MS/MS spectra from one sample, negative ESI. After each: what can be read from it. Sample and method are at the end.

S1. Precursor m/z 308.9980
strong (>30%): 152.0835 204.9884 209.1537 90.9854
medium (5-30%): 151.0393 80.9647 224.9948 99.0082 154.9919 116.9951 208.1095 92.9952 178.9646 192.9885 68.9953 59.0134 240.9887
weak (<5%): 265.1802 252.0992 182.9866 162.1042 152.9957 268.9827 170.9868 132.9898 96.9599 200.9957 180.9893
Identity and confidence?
No confident formula. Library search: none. The spectrum may be mixed. It comes off at 9.0 min. Collision energy 35.

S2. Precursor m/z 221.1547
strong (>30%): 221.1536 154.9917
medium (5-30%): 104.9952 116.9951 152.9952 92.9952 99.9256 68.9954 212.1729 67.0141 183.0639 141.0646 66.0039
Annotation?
Composition C14H21O2-; not identified further. Possibly formed in the source. Some main peaks are unassigned, so the spectrum may be mixed. The spectrum may be mixed. It comes off at 9.0 min. Collision energy 35.

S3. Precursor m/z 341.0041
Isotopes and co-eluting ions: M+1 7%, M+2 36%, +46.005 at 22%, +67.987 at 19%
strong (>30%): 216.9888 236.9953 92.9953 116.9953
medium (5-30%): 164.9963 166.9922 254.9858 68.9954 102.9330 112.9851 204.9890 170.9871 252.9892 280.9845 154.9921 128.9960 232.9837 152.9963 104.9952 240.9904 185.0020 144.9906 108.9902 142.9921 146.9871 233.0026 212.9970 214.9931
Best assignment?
No confident formula. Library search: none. It comes off at 9.0 min. Collision energy 35.

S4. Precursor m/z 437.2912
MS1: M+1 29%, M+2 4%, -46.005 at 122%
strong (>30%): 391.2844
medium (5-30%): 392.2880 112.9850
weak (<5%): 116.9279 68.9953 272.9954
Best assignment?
Losses from the precursor: CH2O2 to 391.2844. Composition C25H41O6-; not identified further. This scan alone may not settle the call. It comes off at 8.8 min. Collision energy 35.

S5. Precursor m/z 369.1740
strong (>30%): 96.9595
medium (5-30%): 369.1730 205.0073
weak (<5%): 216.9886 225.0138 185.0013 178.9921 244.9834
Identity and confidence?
[M-H]- of C19H30O5S; best candidate, uncertain: epiandrosterone sulfate, CC12CCC3C(CCC4CC(OS(=O)(=O)O)CCC43C)C1CCC2=O. Likely class: Steroids and steroid derivatives. This scan alone may not settle the call. The spectrum may be mixed. It comes off at 8.9 min. Collision energy 35.
Ranked candidates for C19H30O5S [M-H]-: epiandrosterone sulfate, CC12CCC3C(CCC4CC(OS(=O)(=O)O)CCC43C)C1CCC2=O (60%); 4-androsten-3beta,17beta-diol 17-sulfate, CC12CCC(O)C=C1CCC1C2CCC2(C)C(OS(=O)(=O)O)CCC12 (6%); CC12CCCCC1=CCC1C2CCC2(C(O)OS(=O)(=O)O)CCCC12 (5%); other (29%)

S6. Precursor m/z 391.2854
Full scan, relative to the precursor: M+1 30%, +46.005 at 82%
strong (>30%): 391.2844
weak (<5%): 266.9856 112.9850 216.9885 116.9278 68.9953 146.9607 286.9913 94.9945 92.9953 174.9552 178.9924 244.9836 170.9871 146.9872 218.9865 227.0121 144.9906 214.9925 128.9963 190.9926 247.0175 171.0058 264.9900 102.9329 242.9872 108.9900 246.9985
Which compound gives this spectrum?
Ion formula probably C24H39O4-. This ion alone may not settle the call. It comes off at 8.8 min. Collision energy 35.

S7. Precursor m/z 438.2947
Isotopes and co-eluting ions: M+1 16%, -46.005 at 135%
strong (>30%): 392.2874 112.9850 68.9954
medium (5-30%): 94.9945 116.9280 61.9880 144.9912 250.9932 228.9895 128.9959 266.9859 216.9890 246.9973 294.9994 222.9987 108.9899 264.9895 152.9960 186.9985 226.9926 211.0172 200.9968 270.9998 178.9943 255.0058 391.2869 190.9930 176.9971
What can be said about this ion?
Losses from the precursor: CH2O2 to 392.2874. Composition C25H41O6-; not identified further. The selected precursor is its M+1 isotope peak. It comes off at 8.8 min. Collision energy 35.

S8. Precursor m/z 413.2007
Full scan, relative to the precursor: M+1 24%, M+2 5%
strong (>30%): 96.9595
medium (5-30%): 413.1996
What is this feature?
Likely formula C21H34O6S ([M-H]-, ion C21H33O6S-). Likely class: Steroids and steroid derivatives. It comes off at 8.9 min. Collision energy 35.
Ranked candidates for C21H34O6S [M-H]-: CC(O)C1(O)CCC2C3CC=C4CC(OS(=O)(=O)O)CCC4(C)C3CCC21C (14%); N-Palmitoyl Arginine, CC12CCC3C(CCC4CCCCC43C)C1CCC2=CC(O)(O)OS(=O)(=O)O (11%); other (75%)

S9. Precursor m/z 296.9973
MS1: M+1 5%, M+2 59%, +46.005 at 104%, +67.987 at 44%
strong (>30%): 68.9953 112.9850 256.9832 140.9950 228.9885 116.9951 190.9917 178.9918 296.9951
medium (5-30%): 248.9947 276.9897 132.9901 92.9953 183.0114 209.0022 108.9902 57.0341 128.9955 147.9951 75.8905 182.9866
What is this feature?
Losses from the precursor: HF to 276.9897. No confident formula. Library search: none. It comes off at 9.1 min. Collision energy 35.

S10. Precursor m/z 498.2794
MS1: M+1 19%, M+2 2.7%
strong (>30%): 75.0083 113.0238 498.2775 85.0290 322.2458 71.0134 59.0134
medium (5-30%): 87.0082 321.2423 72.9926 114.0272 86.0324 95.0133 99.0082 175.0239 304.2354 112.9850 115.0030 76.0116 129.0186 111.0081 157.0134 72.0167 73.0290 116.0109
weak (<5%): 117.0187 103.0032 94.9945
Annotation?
Losses from the precursor: C6H8O6 to 322.2458. Likely formula C26H42O9 ([M-H]-, ion C26H41O9-). The selected precursor is its M+1 isotope peak. It comes off at 9.1 min. Collision energy 35.

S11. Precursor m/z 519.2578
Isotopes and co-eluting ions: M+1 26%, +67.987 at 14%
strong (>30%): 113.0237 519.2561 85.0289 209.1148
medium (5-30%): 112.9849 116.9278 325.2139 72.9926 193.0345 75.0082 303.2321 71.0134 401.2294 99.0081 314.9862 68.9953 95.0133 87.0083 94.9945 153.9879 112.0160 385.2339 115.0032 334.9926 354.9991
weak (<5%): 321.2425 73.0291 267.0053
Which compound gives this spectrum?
Likely formula C26H42O9 ([M+Na-2H]-, ion C26H40NaO9-). This ion alone may not settle the call. It comes off at 9.1 min. Collision energy 35.

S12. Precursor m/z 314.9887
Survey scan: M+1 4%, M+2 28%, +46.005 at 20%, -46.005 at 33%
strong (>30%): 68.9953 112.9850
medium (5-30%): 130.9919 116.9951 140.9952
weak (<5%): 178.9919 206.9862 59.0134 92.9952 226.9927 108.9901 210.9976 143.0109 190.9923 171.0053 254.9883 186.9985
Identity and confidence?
Ion formula probably C9H3F7NaO3-. This ion alone may not settle the call. It comes off at 8.9 min. Collision energy 35.

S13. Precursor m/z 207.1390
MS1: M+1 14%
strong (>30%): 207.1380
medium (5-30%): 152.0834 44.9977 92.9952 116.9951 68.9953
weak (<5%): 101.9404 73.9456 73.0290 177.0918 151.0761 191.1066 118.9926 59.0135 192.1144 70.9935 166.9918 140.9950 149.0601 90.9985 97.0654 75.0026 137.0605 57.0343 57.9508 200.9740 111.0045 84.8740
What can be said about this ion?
Losses from the precursor: C4H8 to 151.0761. Assigned ions: 191.1066 C12H15O2-, 177.0918 C11H13O2-, 151.0761 C9H11O2-, 73.0290 C3H5O2-, 59.0135 C2H3O2-, 44.9977 CHO2-. Likely formula C13H20O2 ([M-H]-, ion C13H19O2-). It comes off at 9.0 min. Collision energy 35.

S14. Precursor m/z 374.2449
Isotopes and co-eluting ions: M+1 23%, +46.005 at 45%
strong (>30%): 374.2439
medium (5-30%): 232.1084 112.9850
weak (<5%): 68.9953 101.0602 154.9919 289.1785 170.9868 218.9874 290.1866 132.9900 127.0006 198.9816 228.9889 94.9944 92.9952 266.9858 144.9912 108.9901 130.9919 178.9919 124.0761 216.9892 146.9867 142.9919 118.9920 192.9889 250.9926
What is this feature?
Peaks explained: 232.1084 C12H14N3O2-, 101.0602 C5H9O2-. Ion formula probably C21H32N3O3-. It comes off at 9.0 min. Collision energy 35.

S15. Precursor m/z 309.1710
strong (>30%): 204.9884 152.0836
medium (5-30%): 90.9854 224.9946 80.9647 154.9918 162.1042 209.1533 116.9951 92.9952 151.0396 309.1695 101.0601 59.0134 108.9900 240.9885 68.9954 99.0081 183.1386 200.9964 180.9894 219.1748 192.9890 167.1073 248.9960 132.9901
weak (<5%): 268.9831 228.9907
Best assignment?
Fragment formulas: 209.1533 C13H21O2-, 151.0396 C8H7O3-, 101.0601 C5H9O2-, 59.0134 C2H3O2-. Ion formula probably C17H25O5-. Some main peaks are unassigned, so the spectrum may be mixed. The spectrum may be mixed. It comes off at 9.1 min. Collision energy 35.

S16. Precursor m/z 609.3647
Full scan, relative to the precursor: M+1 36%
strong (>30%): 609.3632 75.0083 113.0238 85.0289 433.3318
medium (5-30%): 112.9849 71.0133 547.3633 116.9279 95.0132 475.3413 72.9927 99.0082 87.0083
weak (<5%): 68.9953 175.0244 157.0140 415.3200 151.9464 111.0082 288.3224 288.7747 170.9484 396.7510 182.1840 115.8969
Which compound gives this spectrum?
Likely formula C33H54O10 ([M-H]-, ion C33H53O10-). Likely class: Steroids and steroid derivatives. It comes off at 8.9 min. Collision energy 35.
Ranked candidates for C33H54O10 [M-H]-: CCC1C(O)C2C3CCC(C(C)CCC(=O)O)C3(C)CCC2C2(C)CCC(OC3OC(C(=O)O)C(O)C(O)C3O)CC12C (19%); CC(CCCC(C)C1CCC2C3C(O)CC4CC(OC5OC(C(=O)O)C(O)C(O)C5O)CCC4(C)C3CCC12C)C(=O)O (in silico) (5%); other (76%)

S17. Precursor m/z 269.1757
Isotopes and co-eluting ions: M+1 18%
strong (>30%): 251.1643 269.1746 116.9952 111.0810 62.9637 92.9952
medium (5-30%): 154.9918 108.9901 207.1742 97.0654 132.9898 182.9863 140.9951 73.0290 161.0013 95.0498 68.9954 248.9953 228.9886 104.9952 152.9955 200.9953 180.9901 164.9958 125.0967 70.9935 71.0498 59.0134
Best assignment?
Losses from the precursor: H2O to 251.1643. Peaks explained: 251.1643 C15H23O3-, 207.1742 C14H23O-, 111.0810 C7H11O-, 97.0654 C6H9O-. Likely formula C15H26O4 ([M-H]-, ion C15H25O4-). Some main peaks are unassigned, so the spectrum may be mixed. It comes off at 8.9 min. Collision energy 35.

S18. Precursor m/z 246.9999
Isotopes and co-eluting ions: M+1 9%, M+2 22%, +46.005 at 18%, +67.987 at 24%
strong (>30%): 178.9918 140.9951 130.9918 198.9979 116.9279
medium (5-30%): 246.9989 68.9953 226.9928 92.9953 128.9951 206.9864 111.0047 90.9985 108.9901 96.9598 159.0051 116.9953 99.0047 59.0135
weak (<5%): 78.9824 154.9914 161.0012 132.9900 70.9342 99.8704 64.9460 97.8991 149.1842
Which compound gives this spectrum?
Losses from the precursor: HF to 226.9928. Fragments: 226.9928 C8HF6O-, 68.9953 CF3-. Likely formula C8H3F7O ([M-H]-, ion C8H2F7O-). It comes off at 9.0 min. Collision energy 35.
Ranked candidates for C8H3F7O [M-H]-: 4-fluoro-3,5-bis(trifluoromethyl)phenol, Oc1cc(C(F)(F)F)c(F)c(C(F)(F)F)c1 (10%); 2-fluoro-3,5-bis(trifluoromethyl)phenol, Oc1cc(C(F)(F)F)cc(C(F)(F)F)c1F (8%); 3-fluoro-4,5-bis(trifluoromethyl)phenol, Oc1cc(F)c(C(F)(F)F)c(C(F)(F)F)c1 (7%); 2-fluoro-3,4-bis(trifluoromethyl)phenol, Oc1ccc(C(F)(F)F)c(C(F)(F)F)c1F (4%); 3-fluoro-2,5-bis(trifluoromethyl)phenol, Oc1cc(C(F)(F)F)cc(F)c1C(F)(F)F (4%); other (67%)

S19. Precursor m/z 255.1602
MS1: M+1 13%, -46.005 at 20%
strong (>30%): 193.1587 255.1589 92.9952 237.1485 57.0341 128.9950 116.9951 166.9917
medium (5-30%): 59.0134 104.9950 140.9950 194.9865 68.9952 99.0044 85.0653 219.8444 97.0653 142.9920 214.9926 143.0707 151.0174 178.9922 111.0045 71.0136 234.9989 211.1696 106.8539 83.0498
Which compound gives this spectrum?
Losses from the precursor: H2O to 237.1485. Main product ions: 237.1485 C14H21O3-, 193.1587 C13H21O-, 59.0134 C2H3O2-, 57.0341 C3H5O-. Composition C14H23O4-; not identified further. Some main peaks are unassigned, so the spectrum may be mixed. It comes off at 8.8 min. Collision energy 35.

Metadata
Species: Homo sapiens
Mass spectrometer: Thermo Orbitrap Fusion Lumos Tribrid
Time: day 28 after CAR T infusion
Clinical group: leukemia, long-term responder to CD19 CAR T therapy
Treatment: CD19 CAR T cell therapy
Method: reversed-phase negative
Material: bone marrow serum
Sample metadata: outcome: Long-term responders
Data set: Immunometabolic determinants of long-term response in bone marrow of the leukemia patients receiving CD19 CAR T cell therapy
